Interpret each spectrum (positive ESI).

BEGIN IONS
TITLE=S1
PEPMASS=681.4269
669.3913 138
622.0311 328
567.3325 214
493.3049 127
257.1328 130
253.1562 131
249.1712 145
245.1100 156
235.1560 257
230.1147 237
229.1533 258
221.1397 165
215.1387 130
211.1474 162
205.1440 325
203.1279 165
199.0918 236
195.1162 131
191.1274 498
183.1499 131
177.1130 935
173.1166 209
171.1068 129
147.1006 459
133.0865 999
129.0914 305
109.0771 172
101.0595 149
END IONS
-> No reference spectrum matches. Formula: undetermined. By mass alone: 133.0865 C6H13O3+, 129.0914 C7H13O2+. Observed at 441 s.

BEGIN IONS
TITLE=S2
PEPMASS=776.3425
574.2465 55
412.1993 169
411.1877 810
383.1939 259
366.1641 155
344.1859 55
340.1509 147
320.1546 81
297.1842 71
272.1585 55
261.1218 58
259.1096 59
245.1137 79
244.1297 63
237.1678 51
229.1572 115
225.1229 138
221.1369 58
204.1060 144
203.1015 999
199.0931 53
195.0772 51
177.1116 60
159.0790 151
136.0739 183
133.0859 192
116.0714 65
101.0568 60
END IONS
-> Ion C35H50N7O13+, likely [M+H]+ of C35H49N7O13; structure open. Likely class: Polypeptides. Estimated probability 0.84. Observed at 446 s.
Peaks:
116.0714 C5H10NO2+
133.0859 C6H13O3+
159.0790 C9H9N3+•
177.1116 C8H17O4+
195.0772 C9H11N2O3+
199.0931 C5H15N2O6+
221.1369 C6H17N6O3+
225.1229 C11H17N2O3+
229.1572 C14H19N3+•
237.1678 C7H21N6O3+
244.1297 C10H18N3O4+
245.1137 C10H17N2O5+
344.1859 C20H26NO4+
383.1939 C17H27N4O6+
412.1993 C21H26N5O4+

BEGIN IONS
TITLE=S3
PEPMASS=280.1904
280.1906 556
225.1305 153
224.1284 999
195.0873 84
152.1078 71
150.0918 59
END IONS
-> Tentative composition C16H26NO3+. This scan alone may not settle the call. Estimated probability 0.77. Observed at 517 s.
Peaks:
150.0918 C9H12NO+
152.1078 C9H14NO+
224.1284 C12H18NO3+ (loss of C4H8)
280.1906 C16H26NO3+ (precursor)

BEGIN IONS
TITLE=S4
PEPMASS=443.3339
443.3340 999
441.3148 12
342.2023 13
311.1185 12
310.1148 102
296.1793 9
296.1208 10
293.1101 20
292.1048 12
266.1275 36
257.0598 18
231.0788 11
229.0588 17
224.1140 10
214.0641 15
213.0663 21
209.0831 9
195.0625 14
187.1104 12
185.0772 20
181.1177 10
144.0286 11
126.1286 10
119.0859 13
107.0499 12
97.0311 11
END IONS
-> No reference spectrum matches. Formula: undetermined. By mass alone: 126.1286 C8H16N+, 119.0859 C9H11+, 107.0499 C7H7O+. Observed at 569 s.

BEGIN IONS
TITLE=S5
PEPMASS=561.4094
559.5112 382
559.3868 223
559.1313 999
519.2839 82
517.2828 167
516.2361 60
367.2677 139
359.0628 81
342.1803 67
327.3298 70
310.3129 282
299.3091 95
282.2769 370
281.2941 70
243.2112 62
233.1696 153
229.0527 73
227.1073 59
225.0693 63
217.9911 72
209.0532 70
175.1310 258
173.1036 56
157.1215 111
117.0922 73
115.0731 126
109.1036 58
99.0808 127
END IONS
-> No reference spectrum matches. Formula: undetermined. By mass alone: 173.1036 C6H13N4O2+, 99.0808 C6H11O+. Observed at 581 s.

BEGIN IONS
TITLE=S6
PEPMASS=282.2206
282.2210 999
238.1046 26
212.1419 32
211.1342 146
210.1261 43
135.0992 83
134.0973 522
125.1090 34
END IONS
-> Ion C20H28N+, likely [M+H]+ of C20H27N; structure open. This scan alone may not settle the call. Estimated probability 0.81. Observed at 592 s.
Peaks:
134.0973 C9H12N+
282.2210 C20H28N+ (precursor)
Chance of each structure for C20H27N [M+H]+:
17% N-phenyl-4-(2,4,4-trimethylpentan-2-yl)aniline, CC(C)(C)CC(C)(C)c1ccc(Nc2ccccc2)cc1
13% DBDPA, CC(C)(C)c1ccc(Nc2ccc(C(C)(C)C)cc2)cc1
4% N-butan-2-yl-2,4,6-trimethyl-N-(4-methylphenyl)aniline, CCC(C)N(c1ccc(C)cc1)c1c(C)cc(C)cc1C
66% none of these

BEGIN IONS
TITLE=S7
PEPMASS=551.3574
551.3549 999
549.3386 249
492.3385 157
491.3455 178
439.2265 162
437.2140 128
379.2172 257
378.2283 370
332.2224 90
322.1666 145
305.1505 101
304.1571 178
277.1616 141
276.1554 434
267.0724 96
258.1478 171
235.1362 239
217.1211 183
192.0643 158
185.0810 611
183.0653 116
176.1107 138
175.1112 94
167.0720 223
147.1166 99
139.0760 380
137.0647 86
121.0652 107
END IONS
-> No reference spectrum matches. Formula: undetermined. By mass alone: 147.1166 C11H15+, 139.0760 C8H11O2+, 121.0652 C8H9O+. Observed at 608 s.

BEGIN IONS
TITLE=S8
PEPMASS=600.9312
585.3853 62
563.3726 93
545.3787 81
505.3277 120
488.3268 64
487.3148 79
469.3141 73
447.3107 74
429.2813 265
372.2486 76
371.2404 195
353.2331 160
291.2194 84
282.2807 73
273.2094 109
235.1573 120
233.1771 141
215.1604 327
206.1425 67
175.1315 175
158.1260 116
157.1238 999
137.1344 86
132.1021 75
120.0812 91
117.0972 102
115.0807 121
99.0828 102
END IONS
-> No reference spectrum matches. Formula: undetermined. By mass alone: 132.1021 C6H14NO2+, 120.0812 C8H10N+. Observed at 642 s.

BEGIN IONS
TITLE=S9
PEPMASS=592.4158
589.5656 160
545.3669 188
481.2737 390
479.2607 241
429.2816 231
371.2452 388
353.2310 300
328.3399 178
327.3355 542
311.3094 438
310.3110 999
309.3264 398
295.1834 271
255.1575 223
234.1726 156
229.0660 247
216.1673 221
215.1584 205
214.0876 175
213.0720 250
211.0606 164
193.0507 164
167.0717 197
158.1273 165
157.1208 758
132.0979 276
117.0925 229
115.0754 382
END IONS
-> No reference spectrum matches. Formula: undetermined. By mass alone: 115.0754 C6H11O2+. Observed at 643 s.

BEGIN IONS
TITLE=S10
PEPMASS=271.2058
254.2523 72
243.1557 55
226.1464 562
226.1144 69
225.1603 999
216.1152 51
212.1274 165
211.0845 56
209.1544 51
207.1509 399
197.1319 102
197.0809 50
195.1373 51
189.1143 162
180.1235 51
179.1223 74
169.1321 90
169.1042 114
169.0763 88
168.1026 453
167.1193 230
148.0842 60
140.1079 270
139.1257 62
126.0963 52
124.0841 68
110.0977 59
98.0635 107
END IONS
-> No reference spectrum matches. Formula: undetermined. Observed at 647 s.

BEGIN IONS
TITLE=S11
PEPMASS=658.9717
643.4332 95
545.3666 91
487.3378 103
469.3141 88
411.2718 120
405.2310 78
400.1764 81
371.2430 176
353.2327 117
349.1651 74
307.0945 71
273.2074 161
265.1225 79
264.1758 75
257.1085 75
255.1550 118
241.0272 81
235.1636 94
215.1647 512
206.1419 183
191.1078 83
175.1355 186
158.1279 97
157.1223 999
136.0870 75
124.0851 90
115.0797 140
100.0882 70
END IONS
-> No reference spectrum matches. Formula: undetermined. By mass alone: 157.1223 C9H17O2+, 136.0870 C7H10N3+. Observed at 677 s.

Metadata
Sample origin: Staphylococcus aureus
Acquired on: maXis
Extract: methanol-water (4:1)
Method: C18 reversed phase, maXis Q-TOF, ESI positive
Medium: BHI with XAD16
Treatment: monoculture
Setting: anaerobic
Strain: JE2
Material: culture XAD16 extract
Dataset: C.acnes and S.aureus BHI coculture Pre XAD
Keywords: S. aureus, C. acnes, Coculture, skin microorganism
